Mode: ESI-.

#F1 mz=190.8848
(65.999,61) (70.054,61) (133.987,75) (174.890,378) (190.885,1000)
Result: Reads as inorganic or metal-containing ion. Estimated probability 0.65. Elutes at 20 s. Collision energy 37.

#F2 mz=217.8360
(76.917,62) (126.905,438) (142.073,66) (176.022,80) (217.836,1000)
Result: Reads as inorganic or metal-containing ion. Estimated probability 0.65. Elutes at 21 s. Collision energy 37.

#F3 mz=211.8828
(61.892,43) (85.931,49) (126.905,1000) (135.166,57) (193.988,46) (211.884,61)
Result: Reads as inorganic or metal-containing ion. Estimated probability 0.65. Elutes at 25 s. Collision energy 37.

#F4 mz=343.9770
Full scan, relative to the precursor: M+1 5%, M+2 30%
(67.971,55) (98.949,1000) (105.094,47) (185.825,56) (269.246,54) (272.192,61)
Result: Reads as inorganic or metal-containing ion. Estimated probability 0.65. Elutes at 32 s. Collision energy 37.

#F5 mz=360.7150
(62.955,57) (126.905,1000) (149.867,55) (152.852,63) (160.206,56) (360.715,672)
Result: Reads as inorganic or metal-containing ion. Estimated probability 0.65. Elutes at 41 s. Collision energy 37.

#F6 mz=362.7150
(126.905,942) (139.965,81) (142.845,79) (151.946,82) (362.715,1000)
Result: Reads as inorganic or metal-containing ion. Estimated probability 0.65. Elutes at 46 s. Collision energy 37.

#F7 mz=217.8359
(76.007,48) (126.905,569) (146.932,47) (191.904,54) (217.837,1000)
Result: Reads as inorganic or metal-containing ion. Estimated probability 0.65. Elutes at 48 s. Collision energy 37.

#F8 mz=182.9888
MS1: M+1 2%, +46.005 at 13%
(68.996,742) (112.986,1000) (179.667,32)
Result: Fragments: 112.986 C2F3O2-, 68.996 CF3-. Ion formula C3HF6O2-; adduct and structure open. Likely class: Organooxygen compounds. Estimated probability 0.99. Elutes at 58 s. Collision energy 37.

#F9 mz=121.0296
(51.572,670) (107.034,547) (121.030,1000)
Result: Ion formula C7H5O2-; adduct and structure open. May be an in-source fragment. Some main peaks are unassigned, so the spectrum may be mixed. Elutes at 86 s. Collision energy 37.

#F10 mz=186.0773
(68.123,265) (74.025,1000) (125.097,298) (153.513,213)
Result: C8H12NO4-; most likely C8H13NO4 as [M-H]-. No structure assigned. This scan alone may not settle the call. Estimated probability 0.86. Elutes at 89 s. Collision energy 37.

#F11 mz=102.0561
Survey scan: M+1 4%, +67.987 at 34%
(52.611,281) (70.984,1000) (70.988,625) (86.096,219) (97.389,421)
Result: Tentative composition C4H8NO2-. Some main peaks are unassigned, so the spectrum may be mixed. Elutes at 114 s. Collision energy 37.

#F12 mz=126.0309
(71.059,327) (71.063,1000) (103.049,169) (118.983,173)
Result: Tentative composition C4H4N3O2-. Some main peaks are unassigned, so the spectrum may be mixed. Elutes at 114 s. Collision energy 37.

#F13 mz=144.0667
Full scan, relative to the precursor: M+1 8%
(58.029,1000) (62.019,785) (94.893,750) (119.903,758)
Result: C6H10NO3-; most likely C6H11NO3 as [M-H]-. No structure assigned. Some main peaks are unassigned, so the spectrum may be mixed. Elutes at 118 s. Collision energy 37.

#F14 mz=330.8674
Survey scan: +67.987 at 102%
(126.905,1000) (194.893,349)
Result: Reads as inorganic or metal-containing ion. Estimated probability 0.65. Elutes at 119 s. Collision energy 37.

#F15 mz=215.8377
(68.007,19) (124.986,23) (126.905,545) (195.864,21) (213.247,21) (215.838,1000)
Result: Reads as inorganic or metal-containing ion. Estimated probability 0.65. Elutes at 121 s. Collision energy 37.

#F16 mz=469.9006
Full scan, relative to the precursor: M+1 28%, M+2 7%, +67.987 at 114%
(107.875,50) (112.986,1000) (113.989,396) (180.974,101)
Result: Reads as inorganic or metal-containing ion. Estimated probability 0.65. Elutes at 122 s. Collision energy 37.

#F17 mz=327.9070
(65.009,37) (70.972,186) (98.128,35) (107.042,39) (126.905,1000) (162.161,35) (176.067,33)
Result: Reads as inorganic or metal-containing ion. Estimated probability 0.65. Elutes at 129 s. Collision energy 37.

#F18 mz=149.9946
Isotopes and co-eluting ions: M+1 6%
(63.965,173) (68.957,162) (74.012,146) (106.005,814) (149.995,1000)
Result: Losses from the precursor: CO2 to 106.005. Tentative composition C5N3O3-. Estimated probability 0.81. Elutes at 133 s. Collision energy 37.
Candidates for C5HN3O3 [M-H]-, with the chance of each: [1,2]oxazolo[3,4-d]pyridazine-3,7-dione, O=C1N=NC=C2C(=O)ON=C12 (0.14); 5-isocyanatopyridazine-3,4-dione, O=C=NC1=CN=NC(=O)C1=O (0.03); other (0.83)

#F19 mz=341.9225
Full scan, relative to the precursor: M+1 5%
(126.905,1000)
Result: Reads as inorganic or metal-containing ion. Estimated probability 0.65. Elutes at 135 s. Collision energy 37.

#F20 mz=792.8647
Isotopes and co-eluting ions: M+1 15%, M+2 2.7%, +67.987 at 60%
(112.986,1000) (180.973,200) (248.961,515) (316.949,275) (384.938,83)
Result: Probably not a sample metabolite as such: salt cluster ion, C12H8O20F6Na9-. Estimated probability 0.64. Elutes at 136 s. Collision energy 37.

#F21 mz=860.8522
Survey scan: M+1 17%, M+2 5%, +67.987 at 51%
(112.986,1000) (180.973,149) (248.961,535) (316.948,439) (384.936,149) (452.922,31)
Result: Probably not a sample metabolite as such: salt cluster ion, C13H9O22F6Na10-. Estimated probability 0.63. Elutes at 137 s. Collision energy 37.

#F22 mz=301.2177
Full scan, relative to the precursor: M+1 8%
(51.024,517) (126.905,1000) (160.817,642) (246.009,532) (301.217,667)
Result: Tentative composition C20H29O2-. Some main peaks are unassigned, so the spectrum may be mixed. Elutes at 144 s. Collision energy 37.

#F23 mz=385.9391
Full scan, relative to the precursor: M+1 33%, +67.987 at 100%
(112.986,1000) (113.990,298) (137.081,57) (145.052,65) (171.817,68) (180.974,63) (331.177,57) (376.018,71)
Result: Reads as inorganic or metal-containing ion. Estimated probability 0.80. Elutes at 155 s. Collision energy 37.

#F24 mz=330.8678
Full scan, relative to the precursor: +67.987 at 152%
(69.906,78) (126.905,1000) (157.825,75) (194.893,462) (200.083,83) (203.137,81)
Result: Reads as inorganic or metal-containing ion. Estimated probability 0.65. Elutes at 158 s. Collision energy 37.

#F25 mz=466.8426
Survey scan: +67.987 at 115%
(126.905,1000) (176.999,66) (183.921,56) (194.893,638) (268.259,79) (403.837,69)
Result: Reads as inorganic or metal-containing ion. Estimated probability 0.65. Elutes at 159 s. Collision energy 37.

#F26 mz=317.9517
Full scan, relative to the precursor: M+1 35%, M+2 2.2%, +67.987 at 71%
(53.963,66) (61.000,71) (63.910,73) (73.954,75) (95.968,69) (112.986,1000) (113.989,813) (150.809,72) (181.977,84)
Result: Reads as inorganic or metal-containing ion. Estimated probability 0.80. Elutes at 177 s. Collision energy 37.

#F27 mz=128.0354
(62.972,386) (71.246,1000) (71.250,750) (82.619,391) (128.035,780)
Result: Tentative composition C5H6NO3-. Another ion of the same compound would help confirm this. Some main peaks are unassigned, so the spectrum may be mixed. Elutes at 180 s. Collision energy 37.

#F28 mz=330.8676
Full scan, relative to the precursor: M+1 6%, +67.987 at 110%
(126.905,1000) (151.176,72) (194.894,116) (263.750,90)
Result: Reads as inorganic or metal-containing ion. Estimated probability 0.65. Elutes at 183 s. Collision energy 37.

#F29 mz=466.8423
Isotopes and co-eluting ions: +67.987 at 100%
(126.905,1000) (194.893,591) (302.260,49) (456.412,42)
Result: Reads as inorganic or metal-containing ion. Estimated probability 0.65. Elutes at 184 s. Collision energy 37.

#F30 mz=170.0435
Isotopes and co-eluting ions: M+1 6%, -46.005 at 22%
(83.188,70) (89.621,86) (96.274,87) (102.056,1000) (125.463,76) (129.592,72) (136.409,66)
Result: Ion formula C5H9NNaO4-; adduct and structure open. Another ion of the same compound would help confirm this. Estimated probability 0.93. Elutes at 192 s. Collision energy 37.

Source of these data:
Species: Mus musculus
Instrument: Thermo Q Exactive Plus Orbitrap
Sample metadata: material: primary hepatocytes; time: 60 min after glutamine; treatment: 5 mM glutamine resupply after glutamine-free medium; genotype: wild type; chromatography: Other; HILICpak VT50 2D column (150 mm x 2.0 mm, 5 µm particle size, Shodex, Japan)
Data set: GLS2KO vs WT mouse hepatocytes
Repository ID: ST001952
